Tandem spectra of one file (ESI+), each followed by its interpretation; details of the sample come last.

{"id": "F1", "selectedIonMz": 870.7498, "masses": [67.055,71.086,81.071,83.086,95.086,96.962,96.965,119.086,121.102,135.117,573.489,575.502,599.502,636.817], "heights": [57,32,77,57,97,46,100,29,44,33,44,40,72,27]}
Tentative composition C53H101NNaO6+. Another ion of the same compound would help confirm this. Estimated probability 0.73. RT 1294 s. Collision energy 27.5.
Fragment ions: m/z 599.502 C37H68NaO4+; m/z 575.502 C35H68NaO4+; m/z 119.086 C9H11+; m/z 95.086 C7H11+; m/z 83.086 C6H11+; m/z 81.071 C6H9+; m/z 71.086 C5H11+; m/z 67.055 C5H7+

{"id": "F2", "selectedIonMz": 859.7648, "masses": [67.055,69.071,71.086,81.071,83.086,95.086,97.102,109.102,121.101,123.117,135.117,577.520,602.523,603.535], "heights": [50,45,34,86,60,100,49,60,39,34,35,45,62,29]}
Low-mass fragments fit 109.102 C8H13+, 97.102 C7H13+, 95.086 C7H11+, 83.086 C6H11+, 81.071 C6H9+, 71.086 C5H11+, 69.071 C5H9+, 67.055 C5H7+. The spectrum may be mixed. RT 1313 s. Collision energy 27.5.

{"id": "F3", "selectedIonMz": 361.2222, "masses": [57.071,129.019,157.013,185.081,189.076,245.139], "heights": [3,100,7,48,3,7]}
Likely Tributyl citrate, CCCCOC(=O)CC(O)(CC(=O)OCCCC)C(=O)OCCCC (C18H32O7, [M+H]+). Class: Carboxylic acids and derivatives. Estimated probability 0.83. RT 2069 s. Collision energy 27.5.
Fragment ions: m/z 245.139 C12H21O5+ (piece *C(O)(CC(=O)OCCCC)C(=O)OCCCC); m/z 185.081 C9H13O4+; m/z 157.013 C6H5O5+; m/z 129.019 C5H5O4+
Chance of each structure for C18H32O7 [M+H]+: Tributyl citrate, CCCCOC(=O)CC(O)(CC(=O)OCCCC)C(=O)OCCCC, p=0.83; tris(2-methylpropyl) 2-hydroxypropane-1,2,3-tricarboxylate, CC(C)COC(=O)CC(O)(CC(=O)OCC(C)C)C(=O)OCC(C)C, p=0.05; none of these, p=0.12

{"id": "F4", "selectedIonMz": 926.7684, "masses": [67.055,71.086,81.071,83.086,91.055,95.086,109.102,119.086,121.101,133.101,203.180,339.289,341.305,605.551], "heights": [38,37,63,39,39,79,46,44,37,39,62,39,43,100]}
Low-mass fragments fit 133.101 C10H13+, 119.086 C9H11+, 109.102 C8H13+, 95.086 C7H11+, 91.055 C7H7+, 83.086 C6H11+, 81.071 C6H9+, 71.086 C5H11+, 67.055 C5H7+. Possible markers: 91.055 (benzyl or tropylium). The spectrum may be mixed. RT 1292 s. Collision energy 27.5.

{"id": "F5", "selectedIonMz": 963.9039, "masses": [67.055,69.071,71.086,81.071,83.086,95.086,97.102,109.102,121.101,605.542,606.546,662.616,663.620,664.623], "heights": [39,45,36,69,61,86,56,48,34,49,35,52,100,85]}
Tentative composition C60H119N2O6+. Another ion of the same compound would help confirm this. Estimated probability 0.88. RT 1470 s. Collision energy 27.5.
Fragment ions: m/z 605.542 C38H71NO4+•; m/z 109.102 C8H13+; m/z 97.102 C7H13+; m/z 95.086 C7H11+; m/z 83.086 C6H11+; m/z 81.071 C6H9+; m/z 71.086 C5H11+; m/z 69.071 C5H9+; m/z 67.055 C5H7+

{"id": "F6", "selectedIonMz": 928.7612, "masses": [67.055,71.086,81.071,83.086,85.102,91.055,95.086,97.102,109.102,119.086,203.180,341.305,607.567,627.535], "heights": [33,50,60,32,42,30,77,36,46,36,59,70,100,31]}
Tentative composition C57H102NO8+. The spectrum may be mixed. RT 1363 s. Collision energy 27.5.
Fragment ions: m/z 627.535 C41H71O4+; m/z 607.567 C39H75O4+; m/z 341.305 C21H41O3+; m/z 203.180 C15H23+; m/z 119.086 C9H11+; m/z 109.102 C8H13+; m/z 97.102 C7H13+; m/z 95.086 C7H11+; m/z 91.055 C7H7+; m/z 85.102 C6H13+; m/z 83.086 C6H11+; m/z 81.071 C6H9+; m/z 71.086 C5H11+; m/z 67.055 C5H7+

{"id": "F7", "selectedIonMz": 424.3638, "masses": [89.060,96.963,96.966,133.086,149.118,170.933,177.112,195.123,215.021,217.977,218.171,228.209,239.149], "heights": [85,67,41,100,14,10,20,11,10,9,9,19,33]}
Tentatively Laureth-5, CCCCCCCCCCCCOCCOCCOCCOCCOCCO or a related isomer (C22H46O6, [M+NH4]+). Class: Organooxygen compounds. Estimated probability 0.70. RT 1292 s. Collision energy 27.5.
Fragment ions: m/z 239.149 C10H23O6+; m/z 195.123 C8H19O5+
Chance of each structure for C22H46O6 [M+NH4]+: Laureth-5, CCCCCCCCCCCCOCCOCCOCCOCCOCCO, p=0.70; none of these, p=0.30

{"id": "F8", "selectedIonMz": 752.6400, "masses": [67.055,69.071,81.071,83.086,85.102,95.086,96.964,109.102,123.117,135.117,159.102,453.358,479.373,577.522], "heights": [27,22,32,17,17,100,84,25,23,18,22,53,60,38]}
Tentative composition C45H86NO7+. RT 1284 s. Collision energy 27.5.
Fragment ions: m/z 577.522 C37H69O4+; m/z 479.373 C29H51O5+; m/z 453.358 C27H49O5+; m/z 159.102 C8H15O3+; m/z 109.102 C8H13+; m/z 95.086 C7H11+; m/z 85.102 C6H13+; m/z 83.086 C6H11+; m/z 81.071 C6H9+; m/z 69.071 C5H9+; m/z 67.055 C5H7+

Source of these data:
Organism or sample type: Homo sapiens
Acquired on: Thermo Q Exactive Orbitrap
Sample metadata: material: adipose tissue; extract: hexane phase (neutral lipids); clinical group: healthy; sample source: Gluteal WAT; chromatography: Reversed phase; Thermo Accucore C18 (150 x 2.1mm,2.6um); extraction phase: HEX
Project: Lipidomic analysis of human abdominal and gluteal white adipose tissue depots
